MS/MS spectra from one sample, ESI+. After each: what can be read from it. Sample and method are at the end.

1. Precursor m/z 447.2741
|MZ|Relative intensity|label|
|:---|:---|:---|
|81.0707|269|C6H9+|
|91.0546|182|C7H7+|
|93.0704|197|C7H9+|
|95.0862|183|C7H11+|
|105.0703|309|C8H9+|
|107.0860|210|C8H11+|
|119.0859|254|C9H11+|
|131.0856|238|C10H11+|
|133.1015|240|C10H13+|
|143.0855|163|C11H11+|
|145.1013|301|C11H13+|
|147.1168|356|C11H15+|
|157.1011|183|C12H13+|
|159.1165|156|C12H15+|
|169.1014|165|C13H13+|
|254.1533|165||
|282.1488|397||
|309.2209|189|C22H29O+ (loss of C4H10O5)|
|325.2165|282|C22H29O2+ (loss of C4H10O4)|
|343.2269|298|C22H31O3+ (loss of C4H8O3)|
|369.2412|153||
|387.2532|999|C24H35O4+ (loss of C2H4O2)|
-> Ion formula probably C26H39O6+. Estimated probability 0.87. Energy setting: 27.5.

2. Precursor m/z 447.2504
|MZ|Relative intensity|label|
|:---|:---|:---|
|55.0551|332|C4H7+|
|57.0344|438|C3H5O+|
|67.0551|514|C5H7+|
|69.0707|314|C5H9+|
|79.0549|235|C6H7+|
|81.0705|535|C6H9+|
|83.0863|207|C6H11+|
|91.0546|131|C7H7+|
|93.0704|281|C7H9+|
|95.0861|414|C7H11+|
|98.9847|371|H4O4P+|
|107.0861|268|C8H11+|
|109.1016|188|C8H13+|
|113.0001|999|CH6O4P+|
|121.1013|186|C9H13+|
|136.9998|376|C3H6O4P+|
|155.0105|247|C3H8O5P+|
|169.0259|164|C4H10O5P+|
|261.2204|193||
|311.2573|277||
|335.2581|875|C21H35O3+ (loss of CH5O4P)|
|447.2505|429|C22H40O7P+ (precursor)|
-> Ion formula probably C22H40O7P+. Estimated probability 0.54. Energy setting: 27.5.
Chance of each structure for C22H39O7P [M+H]+: CCC=CCC=CCC=CCCCCCCCC(=O)OCC(O)COP(=O)(O)OC (in silico): 17%; not listed: 83%

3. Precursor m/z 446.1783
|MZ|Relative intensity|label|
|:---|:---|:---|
|70.0658|20||
|105.0342|18||
|120.0450|23||
|132.0445|131|C8H6NO+|
|144.0680|38||
|159.0919|60|C10H11N2+|
|176.0580|63||
|191.0816|41|C10H11N2O2+|
|229.1083|28||
|247.1079|24||
|249.1243|28||
|254.1036|48||
|257.1034|999|C13H13N4O2+ (loss of C6H11N3O4)|
|258.1068|19||
|261.0985|54|C12H13N4O3+ (loss of C7H11N3O3)|
|282.0985|579||
|284.0908|66||
|286.0933|103|C13H12N5O3+ (loss of C6H12N2O3)|
|293.1134|31||
|299.1248|47||
|300.1096|60|C14H14N5O3+ (loss of C5H10N2O3)|
|446.1789|704|C19H24N7O6+ (precursor)|
-> [M+H]+ of C19H23N7O6, probably Tetrahydrofolic acid, Nc1nc2c(c(=O)[nH]1)NC(CNc1ccc(C(=O)NC(CCC(=O)O)C(=O)O)cc1)CN2. Estimated probability 0.72. Energy setting: 27.5.
Chance of each structure for C19H23N7O6 [M+H]+: Tetrahydrofolic acid, Nc1nc2c(c(=O)[nH]1)NC(CNc1ccc(C(=O)NC(CCC(=O)O)C(=O)O)cc1)CN2: 72%; not listed: 28%

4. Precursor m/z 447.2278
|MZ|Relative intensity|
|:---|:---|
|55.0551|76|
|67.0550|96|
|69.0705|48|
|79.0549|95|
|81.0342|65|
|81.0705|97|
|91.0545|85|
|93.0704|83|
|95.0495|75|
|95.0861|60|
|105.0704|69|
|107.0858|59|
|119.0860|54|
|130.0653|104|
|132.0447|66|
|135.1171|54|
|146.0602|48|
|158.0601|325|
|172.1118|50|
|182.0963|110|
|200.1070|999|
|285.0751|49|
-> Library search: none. Tentative formulas, best first: C27H31N2O4+, score 0.70. If right, neutral C27H30N2O4, [M+H]+. If C27H31N2O4+: peaks explained: 200.1070 C13H14NO+, 182.0963 C13H12N+, 172.1118 C12H14N+, 158.0601 C10H8NO+, 146.0602 C9H8NO+, 135.1171 C10H15+, 132.0447 C8H6NO+, 130.0653 C9H8N+, 119.0860 C9H11+, 107.0858 C8H11+, 105.0704 C8H9+, 95.0861 C7H11+, 95.0495 C6H7O+, 93.0704 C7H9+, 91.0545 C7H7+, 81.0705 C6H9+, 81.0342 C5H5O+, 79.0549 C6H7+, 69.0705 C5H9+, 67.0550 C5H7+, 55.0551 C4H7+. Energy setting: 27.5.

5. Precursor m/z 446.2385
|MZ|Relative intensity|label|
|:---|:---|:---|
|56.0503|130|C3H6N+|
|67.0551|132|C5H7+|
|69.0343|219|C4H5O+|
|70.0659|325|C4H8N+|
|72.0815|210|C4H10N+|
|74.0608|163|C3H8NO+|
|81.0342|128|C5H5O+|
|81.0704|157|C6H9+|
|84.0814|191|C5H10N+|
|85.0289|360|C4H5O2+|
|86.0971|362|C5H12N+|
|95.0860|258|C7H11+|
|97.0291|163|C5H5O2+|
|127.0394|134|C6H7O3+|
|204.0867|246|C8H14NO5+|
|248.1639|168|C15H22NO2+ (loss of C6H14O7)|
|257.1034|999||
|266.1753|420|C15H24NO3+ (loss of C6H12O6)|
|282.0984|544||
|284.1855|275|C15H26NO4+ (loss of C6H10O5)|
|428.2277|204|C21H34NO8+ (loss of H2O)|
|446.2389|444|C21H36NO9+ (precursor)|
-> Ion formula probably C21H36NO9+. Estimated probability 0.85. Energy setting: 27.5.

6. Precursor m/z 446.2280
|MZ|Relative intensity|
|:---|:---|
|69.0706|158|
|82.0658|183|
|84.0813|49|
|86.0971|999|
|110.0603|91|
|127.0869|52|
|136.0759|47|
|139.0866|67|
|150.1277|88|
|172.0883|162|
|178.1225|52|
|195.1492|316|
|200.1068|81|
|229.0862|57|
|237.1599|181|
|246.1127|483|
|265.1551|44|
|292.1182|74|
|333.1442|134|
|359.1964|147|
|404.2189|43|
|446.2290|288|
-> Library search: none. No formula scored well. By mass alone: 150.1277 C10H16N+, 139.0866 C7H11N2O+, 127.0869 C6H11N2O+, 110.0603 C6H8NO+. Energy setting: 27.5.

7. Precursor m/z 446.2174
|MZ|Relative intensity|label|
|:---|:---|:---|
|67.0551|36||
|69.0707|23||
|70.0659|999|C4H8N+|
|85.0655|46|C5H9O+|
|113.0600|45|C6H9O2+|
|116.0709|298|C5H10NO2+|
|137.0599|132|C8H9O2+|
|159.0439|23||
|163.0392|68|C9H7O3+|
|175.0390|168|C10H7O3+|
|187.0393|78|C11H7O3+|
|226.0624|25||
|229.0858|49|C14H13O3+|
|241.0859|73|C15H13O3+|
|243.1018|45|C15H15O3+|
|247.0969|33||
|249.1125|41|C14H17O4+ (loss of C10H15NO3)|
|267.1232|37||
|297.0750|31||
|313.1432|59|C19H21O4+ (loss of C5H11NO3)|
|327.0862|34||
|446.2174|279|C24H32NO7+ (precursor)|
-> Ion formula probably C24H32NO7+. Estimated probability 0.61. Energy setting: 27.5.

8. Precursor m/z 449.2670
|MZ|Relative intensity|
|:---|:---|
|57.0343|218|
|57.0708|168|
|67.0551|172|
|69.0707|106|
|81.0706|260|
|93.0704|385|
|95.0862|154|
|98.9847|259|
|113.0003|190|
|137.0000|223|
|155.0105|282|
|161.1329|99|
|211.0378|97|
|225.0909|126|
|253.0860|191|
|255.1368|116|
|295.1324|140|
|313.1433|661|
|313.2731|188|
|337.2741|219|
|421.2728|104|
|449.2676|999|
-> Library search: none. No formula scored well. Losses from the precursor: CO to 421.2728. By mass alone: 161.1329 C12H17+, 93.0704 C7H9+. Energy setting: 27.5.

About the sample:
Organism listed for the study: Citrus trifoliata
Acquired on: Q Exactive
Title: Reference metabolome of Citrus trifoliata, several tissues, redundant spectra removed
